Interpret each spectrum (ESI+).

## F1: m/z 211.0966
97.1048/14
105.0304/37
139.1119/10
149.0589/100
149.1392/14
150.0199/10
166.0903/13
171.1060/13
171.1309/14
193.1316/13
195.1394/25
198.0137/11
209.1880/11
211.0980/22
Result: The ion is C11H15O4+. This scan alone may not settle the call. Some main peaks are unassigned, so the spectrum may be mixed. tR 5.3 min.

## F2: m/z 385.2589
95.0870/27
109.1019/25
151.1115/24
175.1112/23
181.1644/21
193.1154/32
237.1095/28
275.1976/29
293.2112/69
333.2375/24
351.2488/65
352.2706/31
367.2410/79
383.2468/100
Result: By mass alone: 109.1019 C8H13+, 95.0870 C7H11+. No formula scored well. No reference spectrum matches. tR 5.3 min.

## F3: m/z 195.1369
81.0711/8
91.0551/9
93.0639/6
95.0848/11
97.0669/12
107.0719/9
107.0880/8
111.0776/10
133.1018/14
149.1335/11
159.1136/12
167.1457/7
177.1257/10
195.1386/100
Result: Likely formula C12H18O2 ([M+H]+, ion C12H19O2+). tR 5.3 min.

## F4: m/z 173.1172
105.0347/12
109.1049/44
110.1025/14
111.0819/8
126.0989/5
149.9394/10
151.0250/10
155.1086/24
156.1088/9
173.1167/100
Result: Tentative composition C9H17O3+. This scan alone may not settle the call. tR 5.3 min.

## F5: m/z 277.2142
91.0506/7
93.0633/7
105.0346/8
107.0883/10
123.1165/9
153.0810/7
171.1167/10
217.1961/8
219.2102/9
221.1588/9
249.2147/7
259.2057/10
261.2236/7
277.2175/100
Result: The ion is C18H29O2+. This scan alone may not settle the call. tR 5.3 min.

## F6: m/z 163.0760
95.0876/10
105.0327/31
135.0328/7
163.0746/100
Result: Likely formula C10H10O2 ([M+H]+, ion C10H11O2+). This scan alone may not settle the call. tR 5.3 min.
Ranked candidates: Benzoylacetone, CC(=O)CC(=O)c1ccccc1 as [M+H]+: 0.39; Allyl benzoate, C=CCOC(=O)c1ccccc1 as [M+H]+: 0.31; 3-hydroxypropyl benzoate, O=C(OCCCO)c1ccccc1 as [M+H-H2O]+: 0.03; none of these: 0.27
Peak formulas, by exact mass: m/z 105.0327 C7H5O+; m/z 163.0746 C10H11O2+ precursor

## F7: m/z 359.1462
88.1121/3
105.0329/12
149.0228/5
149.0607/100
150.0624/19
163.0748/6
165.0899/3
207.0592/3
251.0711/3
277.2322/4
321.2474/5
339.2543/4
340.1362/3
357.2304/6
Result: Likely Triethylene glycol dibenzoate, O=C(OCCOCCOCCOC(=O)c1ccccc1)c1ccccc1 (C20H22O6, [M+H]+). This scan alone may not settle the call. tR 5.5 min.
Ranked candidates for C20H22O6 [M+H]+: Triethylene glycol dibenzoate, O=C(OCCOCCOCCOC(=O)c1ccccc1)c1ccccc1: 0.77; none of these: 0.23
Peak formulas, by exact mass: m/z 105.0329 C7H5O+ benzoyl; m/z 149.0228 C8H5O3+; m/z 149.0607 C9H9O2+ (*CCOC(=O)c1ccccc1); m/z 163.0748 C10H11O2+

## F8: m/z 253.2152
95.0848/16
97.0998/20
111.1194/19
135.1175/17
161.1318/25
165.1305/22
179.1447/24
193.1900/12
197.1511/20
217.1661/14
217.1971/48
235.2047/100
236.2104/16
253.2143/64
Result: Tentative composition C16H29O2+. This scan alone may not settle the call. tR 5.5 min.
Peak formulas, by exact mass: m/z 95.0848 C7H11+; m/z 97.0998 C7H13+; m/z 135.1175 C10H15+; m/z 179.1447 C12H19O+; m/z 217.1971 C16H25+; m/z 235.2047 C16H27O+; m/z 253.2143 C16H29O2+ precursor

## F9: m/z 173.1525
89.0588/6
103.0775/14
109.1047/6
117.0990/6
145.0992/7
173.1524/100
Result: The ion is C10H21O2+. This scan alone may not settle the call. tR 5.5 min.

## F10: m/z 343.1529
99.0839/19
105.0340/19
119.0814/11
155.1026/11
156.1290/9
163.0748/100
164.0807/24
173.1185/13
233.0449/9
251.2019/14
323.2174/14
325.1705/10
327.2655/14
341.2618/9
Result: Tentatively Di(propylene glycol) dibenzoate, CC(COCC(C)OC(=O)c1ccccc1)OC(=O)c1ccccc1 or a related isomer (C20H22O5, [M+H]+). tR 5.5 min.
Ranked candidates for C20H22O5 [M+H]+: Di(propylene glycol) dibenzoate, CC(COCC(C)OC(=O)c1ccccc1)OC(=O)c1ccccc1: 0.43; 2-(2-benzoyloxypropoxy)propyl benzoate, CC(COC(=O)c1ccccc1)OCC(C)OC(=O)c1ccccc1: 0.06; none of these: 0.51
Peak formulas, by exact mass: m/z 105.0340 C7H5O+; m/z 163.0748 C10H11O2+; m/z 173.1185 C9H17O3+; m/z 233.0449 C12H9O5+

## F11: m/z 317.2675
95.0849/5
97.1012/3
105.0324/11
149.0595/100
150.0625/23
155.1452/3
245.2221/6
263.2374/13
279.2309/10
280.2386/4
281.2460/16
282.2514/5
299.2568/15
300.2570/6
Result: Likely formula C18H36O4 ([M+H]+, ion C18H37O4+). tR 5.6 min.

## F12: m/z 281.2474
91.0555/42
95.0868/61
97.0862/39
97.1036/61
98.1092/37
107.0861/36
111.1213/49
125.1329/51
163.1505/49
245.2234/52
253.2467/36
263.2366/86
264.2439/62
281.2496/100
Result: The ion is C18H33O2+. tR 5.6 min.

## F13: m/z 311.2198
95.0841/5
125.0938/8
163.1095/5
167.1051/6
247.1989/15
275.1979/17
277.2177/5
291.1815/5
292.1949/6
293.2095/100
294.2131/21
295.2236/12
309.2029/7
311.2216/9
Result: Likely formula C18H30O4 ([M+H]+, ion C18H31O4+). tR 5.6 min.
Peak formulas, by exact mass: m/z 95.0841 C7H11+; m/z 167.1051 C10H15O2+; m/z 275.1979 C18H27O2+; m/z 293.2095 C18H29O3+; m/z 311.2216 C18H31O4+ precursor

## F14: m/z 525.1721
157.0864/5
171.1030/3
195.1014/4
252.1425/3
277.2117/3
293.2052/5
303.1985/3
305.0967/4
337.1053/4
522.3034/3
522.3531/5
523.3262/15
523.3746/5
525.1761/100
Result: The ion is C26H30NaO10+. Another ion of the same compound would help confirm this. tR 5.6 min.

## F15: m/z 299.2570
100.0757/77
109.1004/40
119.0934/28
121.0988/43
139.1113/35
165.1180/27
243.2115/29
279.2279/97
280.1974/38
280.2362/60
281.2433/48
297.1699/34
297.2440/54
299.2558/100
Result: Tentative composition C18H35O3+. This scan alone may not settle the call. Some main peaks are unassigned, so the spectrum may be mixed. tR 5.6 min.

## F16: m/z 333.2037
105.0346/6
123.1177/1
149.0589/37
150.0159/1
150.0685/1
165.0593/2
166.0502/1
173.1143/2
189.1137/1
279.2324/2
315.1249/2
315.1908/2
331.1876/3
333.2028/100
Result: Tentative composition C20H29O4+. This scan alone may not settle the call. tR 5.6 min.
Peak formulas, by exact mass: m/z 105.0346 C7H5O+; m/z 149.0589 C9H9O2+; m/z 333.2028 C20H29O4+ precursor

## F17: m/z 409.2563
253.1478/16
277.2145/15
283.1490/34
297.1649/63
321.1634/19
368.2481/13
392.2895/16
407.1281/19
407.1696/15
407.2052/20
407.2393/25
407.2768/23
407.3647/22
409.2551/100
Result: Tentative composition C23H37O6+. Another ion of the same compound would help confirm this. Some main peaks are unassigned, so the spectrum may be mixed. tR 5.6 min.

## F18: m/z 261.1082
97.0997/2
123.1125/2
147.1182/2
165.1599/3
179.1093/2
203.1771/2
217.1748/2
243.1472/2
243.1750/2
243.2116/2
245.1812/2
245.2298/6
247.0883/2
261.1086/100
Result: Tentative composition C13H18NaO4+. Another ion of the same compound would help confirm this. tR 5.6 min.

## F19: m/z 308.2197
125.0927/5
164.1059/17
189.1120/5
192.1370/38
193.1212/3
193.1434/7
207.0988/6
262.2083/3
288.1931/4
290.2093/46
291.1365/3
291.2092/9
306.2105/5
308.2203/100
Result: Likely formula C18H29NO3 ([M+H]+, ion C18H30NO3+). tR 5.7 min.
Ranked candidates for C18H29NO3 [M+H]+: CCCCCc1ccc(C(=O)CCCCCCCC(=O)O)[nH]1 (in silico): 0.18; none of these: 0.82
Peak formulas, by exact mass: m/z 164.1059 C10H14NO+; m/z 192.1370 C12H18NO+; m/z 193.1212 C12H17O2+; m/z 290.2093 C18H28NO2+; m/z 308.2203 C18H30NO3+ precursor

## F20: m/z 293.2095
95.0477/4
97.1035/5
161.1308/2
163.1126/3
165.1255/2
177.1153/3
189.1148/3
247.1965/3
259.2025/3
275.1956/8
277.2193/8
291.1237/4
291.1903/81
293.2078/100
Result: Tentative composition C18H29O3+. This scan alone may not settle the call. tR 5.7 min.

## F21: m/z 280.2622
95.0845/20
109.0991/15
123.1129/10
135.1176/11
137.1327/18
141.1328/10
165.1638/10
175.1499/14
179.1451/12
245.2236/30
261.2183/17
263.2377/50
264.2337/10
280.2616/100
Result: Tentatively the lipid FA 18:2 amide (C18H33NO, [M+H]+). tR 5.7 min.

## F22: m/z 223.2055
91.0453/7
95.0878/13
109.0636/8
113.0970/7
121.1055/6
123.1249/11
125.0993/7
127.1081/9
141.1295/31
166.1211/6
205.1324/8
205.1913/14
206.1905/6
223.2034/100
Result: Likely formula C15H26O ([M+H]+, ion C15H27O+). tR 5.7 min.

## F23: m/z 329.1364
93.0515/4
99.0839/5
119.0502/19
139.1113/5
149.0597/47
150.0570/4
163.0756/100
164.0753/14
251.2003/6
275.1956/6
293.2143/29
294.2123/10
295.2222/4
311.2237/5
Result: Tentative composition C19H21O5+. tR 5.7 min.
Peak formulas, by exact mass: m/z 119.0502 C8H7O+; m/z 139.1113 C9H15O+; m/z 149.0597 C9H9O2+; m/z 163.0756 C10H11O2+

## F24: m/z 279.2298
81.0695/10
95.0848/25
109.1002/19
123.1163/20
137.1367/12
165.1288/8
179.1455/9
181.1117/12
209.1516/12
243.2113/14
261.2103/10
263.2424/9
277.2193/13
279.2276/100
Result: Losses from the precursor: 2 H2O to 243.2113. Ranked ion formulas (unconfirmed): C18H31O2+ 0.43. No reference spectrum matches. tR 5.8 min.

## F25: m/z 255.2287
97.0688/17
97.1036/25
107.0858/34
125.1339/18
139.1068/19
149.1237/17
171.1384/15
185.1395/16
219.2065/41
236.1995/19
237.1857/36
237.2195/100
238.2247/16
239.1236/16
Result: Tentative composition C16H31O2+. Some main peaks are unassigned, so the spectrum may be mixed. tR 5.8 min.

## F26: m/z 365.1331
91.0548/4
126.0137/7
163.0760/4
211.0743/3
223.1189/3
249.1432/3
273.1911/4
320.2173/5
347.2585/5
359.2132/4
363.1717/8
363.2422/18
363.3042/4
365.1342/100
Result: Tentative composition C20H22NaO5+. Another ion of the same compound would help confirm this. tR 5.8 min.

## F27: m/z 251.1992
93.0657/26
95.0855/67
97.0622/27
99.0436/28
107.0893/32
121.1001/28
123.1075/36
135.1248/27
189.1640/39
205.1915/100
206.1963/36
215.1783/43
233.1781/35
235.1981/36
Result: Losses from the precursor: 2 H2O to 215.1783. No formula scored well. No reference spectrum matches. tR 5.8 min.

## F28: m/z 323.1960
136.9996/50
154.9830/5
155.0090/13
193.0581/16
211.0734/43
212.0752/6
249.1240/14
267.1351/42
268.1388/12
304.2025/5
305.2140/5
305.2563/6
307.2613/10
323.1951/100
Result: [M+H]+ of C15H31O5P; best candidate, uncertain: butyl 3-dibutoxyphosphorylpropanoate, CCCCOC(=O)CCP(=O)(OCCCC)OCCCC. This scan alone may not settle the call. tR 5.8 min.
Ranked candidates for C15H31O5P [M+H]+: butyl 3-dibutoxyphosphorylpropanoate, CCCCOC(=O)CCP(=O)(OCCCC)OCCCC: 0.66; none of these: 0.34
Peak formulas, by exact mass: m/z 136.9996 C3H6O4P+; m/z 155.0090 C3H8O5P+; m/z 211.0734 C7H16O5P+; m/z 249.1240 C11H22O4P+; m/z 267.1351 C11H24O5P+; m/z 323.1951 C15H32O5P+ precursor

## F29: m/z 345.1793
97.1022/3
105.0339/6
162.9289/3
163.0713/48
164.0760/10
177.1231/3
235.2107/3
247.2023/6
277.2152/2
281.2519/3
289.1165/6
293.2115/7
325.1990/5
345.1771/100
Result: Tentative composition C19H25N2O4+. This scan alone may not settle the call. tR 5.8 min.
Peak formulas, by exact mass: m/z 97.1022 C7H13+; m/z 105.0339 C7H5O+; m/z 163.0713 C5H11N2O4+; m/z 177.1231 C7H17N2O3+; m/z 289.1165 C15H17N2O4+; m/z 345.1771 C19H25N2O4+ precursor

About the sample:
Source given for the study: environmental samples
Mass spectrometer: maXis
Study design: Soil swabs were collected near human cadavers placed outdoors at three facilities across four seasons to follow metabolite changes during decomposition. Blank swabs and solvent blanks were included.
Sample: material: soil swab near human cadaver; setting: semi-arid steppe facility; treatment: cadaver decomposition; method: reverse phase C18, positive ESI, maXis II
Dataset: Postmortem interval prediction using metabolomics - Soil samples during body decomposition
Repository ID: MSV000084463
